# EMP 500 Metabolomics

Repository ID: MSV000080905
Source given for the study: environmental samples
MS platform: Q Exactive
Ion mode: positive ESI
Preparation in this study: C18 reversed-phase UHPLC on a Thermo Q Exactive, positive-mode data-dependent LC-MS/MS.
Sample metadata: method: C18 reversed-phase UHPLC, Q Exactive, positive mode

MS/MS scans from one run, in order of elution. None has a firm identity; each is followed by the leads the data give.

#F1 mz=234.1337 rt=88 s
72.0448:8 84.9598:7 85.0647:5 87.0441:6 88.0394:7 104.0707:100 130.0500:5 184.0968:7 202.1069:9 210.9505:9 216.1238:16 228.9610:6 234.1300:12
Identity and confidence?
[M+H]+ of C10H19NO5; best candidate, uncertain: Methyl pantothenate, COC(=O)CCNC(=O)C(O)C(C)(C)CO. Class: Carboxylic acids and derivatives. (p = 0.63).
Chance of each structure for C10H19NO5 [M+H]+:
Methyl pantothenate, COC(=O)CCNC(=O)C(O)C(C)(C)CO 63%
none of these 37%
Fragment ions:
72.0448: C3H6NO+ loss of C7H14O4
85.0647: C5H9O+ loss of C5H11NO4
87.0441: C4H7O2+ loss of C6H13NO3
88.0394: C3H6NO2+ loss of C7H14O3
104.0707: C4H10NO2+ loss of C6H10O3
130.0500: C5H8NO3+ loss of C5H12O2
184.0968: C9H14NO3+ loss of CH6O2
202.1069: C9H16NO4+ loss of CH4O
216.1238: C10H18NO4+ loss of H2O

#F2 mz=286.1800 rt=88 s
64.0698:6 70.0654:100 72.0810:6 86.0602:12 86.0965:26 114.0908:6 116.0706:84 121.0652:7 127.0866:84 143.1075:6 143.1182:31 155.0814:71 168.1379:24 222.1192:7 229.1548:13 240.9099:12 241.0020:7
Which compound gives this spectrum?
Fragments with one fitting formula: 143.1075 C8H15O2+, 121.0652 C8H9O+, 116.0706 C5H10NO2+, 86.0965 C5H12N+, 86.0602 C4H8NO+, 72.0810 C4H10N+, 70.0654 C4H8N+. Possible markers: 86.0965 (leucine or isoleucine immonium), 70.0654 (proline immonium).

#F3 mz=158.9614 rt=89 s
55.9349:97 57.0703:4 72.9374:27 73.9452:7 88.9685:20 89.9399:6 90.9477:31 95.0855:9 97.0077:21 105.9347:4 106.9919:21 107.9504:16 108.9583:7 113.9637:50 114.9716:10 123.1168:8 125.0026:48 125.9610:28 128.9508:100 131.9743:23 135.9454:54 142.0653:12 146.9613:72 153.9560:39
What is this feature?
Likely inorganic or metal-containing ion. (p = 0.80)

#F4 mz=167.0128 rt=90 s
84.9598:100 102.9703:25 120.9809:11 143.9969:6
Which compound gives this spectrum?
Likely inorganic or metal-containing ion. (p = 0.80)

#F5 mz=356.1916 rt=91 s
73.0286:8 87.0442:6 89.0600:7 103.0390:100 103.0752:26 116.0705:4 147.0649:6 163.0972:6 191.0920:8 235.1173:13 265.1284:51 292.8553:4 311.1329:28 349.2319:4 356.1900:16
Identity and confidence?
[M+NH4]+ of C14H26O9; best candidate, uncertain: CCOC(=O)COCCOCCOCCOCCOCC(=O)O. Class: Carboxylic acids and derivatives. (p = 0.70).
Chance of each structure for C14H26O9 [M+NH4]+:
CCOC(=O)COCCOCCOCCOCCOCC(=O)O 70%
none of these 30%
Fragment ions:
73.0286: C3H5O2+
87.0442: C4H7O2+
89.0600: C4H9O2+
103.0390: C4H7O3+
103.0752: C5H11O2+
147.0649: C6H11O4+
163.0972: C7H15O4+ loss of C7H15NO5
191.0920: C8H15O5+ loss of C6H15NO4
235.1173: C10H19O6+ loss of C4H11NO3
265.1284: C11H21O7+ loss of C3H9NO2
311.1329: C12H23O9+ loss of C2H7N
356.1900: C14H30NO9+ precursor

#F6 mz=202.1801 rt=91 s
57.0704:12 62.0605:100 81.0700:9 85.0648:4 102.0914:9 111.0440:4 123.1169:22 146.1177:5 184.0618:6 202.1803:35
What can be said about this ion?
[M+H]+ of C11H23NO2, probably 4-Hydroxy-1-(2-hydroxyethyl)-2,2,6,6-tetramethylpiperidine, CC1(C)CC(O)CC(C)(C)N1CCO. (p = 0.85).
Chance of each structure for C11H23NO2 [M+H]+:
4-Hydroxy-1-(2-hydroxyethyl)-2,2,6,6-tetramethylpiperidine, CC1(C)CC(O)CC(C)(C)N1CCO 85%
none of these 15%
Fragment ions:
57.0704: C4H9+ loss of C7H15NO2
62.0605: C2H8NO+ loss of C9H16O
81.0700: C6H9+ loss of C5H15NO2
85.0648: C5H9O+ loss of C6H15NO
102.0914: C5H12NO+ loss of C6H12O
123.1169: C9H15+ loss of C2H9NO2
146.1177: C7H16NO2+ loss of C4H8
202.1803: C11H24NO2+ precursor

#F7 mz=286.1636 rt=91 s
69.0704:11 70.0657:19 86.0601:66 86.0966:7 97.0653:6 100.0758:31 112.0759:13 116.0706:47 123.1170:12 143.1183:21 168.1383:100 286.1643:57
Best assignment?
Tentative composition C14H24NO5+. A better scan would help confirm this. (p = 0.67).
Fragment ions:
69.0704: C5H9+
70.0657: C4H8N+
86.0601: C4H8NO+
86.0966: C5H12N+
97.0653: C6H9O+ loss of C8H15NO4
100.0758: C5H10NO+ loss of C9H14O4
112.0759: C6H10NO+ loss of C8H14O4
116.0706: C5H10NO2+ loss of C9H14O3
123.1170: C9H15+ loss of C5H9NO5
168.1383: C10H18NO+ loss of C4H6O4
286.1643: C14H24NO5+ precursor

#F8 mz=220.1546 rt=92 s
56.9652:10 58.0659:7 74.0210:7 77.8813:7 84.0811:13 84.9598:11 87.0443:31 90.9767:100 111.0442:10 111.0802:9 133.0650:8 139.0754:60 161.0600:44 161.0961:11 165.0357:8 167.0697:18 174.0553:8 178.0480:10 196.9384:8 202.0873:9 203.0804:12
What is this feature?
Ion formula C10H22NO4+; adduct and structure open. A better scan would help confirm this.

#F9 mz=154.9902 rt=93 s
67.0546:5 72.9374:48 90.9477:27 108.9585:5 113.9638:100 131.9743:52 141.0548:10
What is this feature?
Likely inorganic or metal-containing ion. (p = 0.80)

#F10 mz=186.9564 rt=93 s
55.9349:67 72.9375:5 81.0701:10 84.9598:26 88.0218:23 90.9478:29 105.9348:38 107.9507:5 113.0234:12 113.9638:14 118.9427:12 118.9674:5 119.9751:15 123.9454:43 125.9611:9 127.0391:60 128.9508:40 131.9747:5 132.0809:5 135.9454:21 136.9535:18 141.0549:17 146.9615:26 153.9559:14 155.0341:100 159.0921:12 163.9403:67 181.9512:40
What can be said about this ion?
Reads as iron adduct ion (FeC4H5NO4+). (p = 0.87)

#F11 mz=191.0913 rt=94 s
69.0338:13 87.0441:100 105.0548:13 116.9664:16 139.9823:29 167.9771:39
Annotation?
Likely formula C8H14O5 ([M+H]+, ion C8H15O5+). (p = 0.88).
Chance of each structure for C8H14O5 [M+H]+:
CC(O)CC(=O)OC(C)CC(=O)O 19%
none of these 81%
Fragment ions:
69.0338: C4H5O+ loss of C4H10O4
87.0441: C4H7O2+ loss of C4H8O3
105.0548: C4H9O3+ loss of C4H6O2

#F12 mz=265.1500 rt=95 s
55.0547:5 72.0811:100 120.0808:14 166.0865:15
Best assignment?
Fragments with one fitting formula: 120.0808 C8H10N+, 72.0811 C4H10N+, 55.0547 C4H7+. Tentative formulas, best first: C9H21N4O5+, score 0.33.

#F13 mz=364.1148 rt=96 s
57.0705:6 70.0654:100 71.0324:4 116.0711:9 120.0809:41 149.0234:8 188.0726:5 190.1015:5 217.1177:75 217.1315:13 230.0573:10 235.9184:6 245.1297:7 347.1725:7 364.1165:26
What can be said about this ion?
Fragments with one fitting formula: 120.0809 C8H10N+, 116.0711 C5H10NO2+, 70.0654 C4H8N+, 57.0705 C4H9+. Possible markers: 120.0809 (phenylalanine immonium), 70.0654 (proline immonium).

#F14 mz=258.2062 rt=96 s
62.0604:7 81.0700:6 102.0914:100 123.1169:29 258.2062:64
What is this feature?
Likely formula C14H27NO3 ([M+H]+, ion C14H28NO3+). (p = 0.76).
Chance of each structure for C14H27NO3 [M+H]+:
CCC(=O)OC1CC(C)(C)N(CCO)C(C)(C)C1 (in silico) 6%
CCOC(=O)C1CC(C)(C)N(CCO)C(C)(C)C1 6%
none of these 88%
Fragment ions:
62.0604: C2H8NO+ loss of C12H20O2
81.0700: C6H9+ loss of C8H19NO3
102.0914: C5H12NO+ loss of C9H16O2
123.1169: C9H15+ loss of C5H13NO3
258.2062: C14H28NO3+ precursor

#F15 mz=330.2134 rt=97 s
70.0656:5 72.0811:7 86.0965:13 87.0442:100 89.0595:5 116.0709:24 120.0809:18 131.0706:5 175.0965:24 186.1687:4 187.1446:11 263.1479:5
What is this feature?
Tentative composition C13H32NO8+. Another ion of the same compound would help confirm this. (p = 0.64).
Fragment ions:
70.0656: C4H8N+
72.0811: C4H10N+
86.0965: C5H12N+
87.0442: C4H7O2+
89.0595: C4H9O2+
116.0709: C5H10NO2+
120.0809: C8H10N+
131.0706: C6H11O3+ loss of C7H21NO5
175.0965: C8H15O4+ loss of C5H17NO4
263.1479: C12H23O6+ loss of CH9NO2
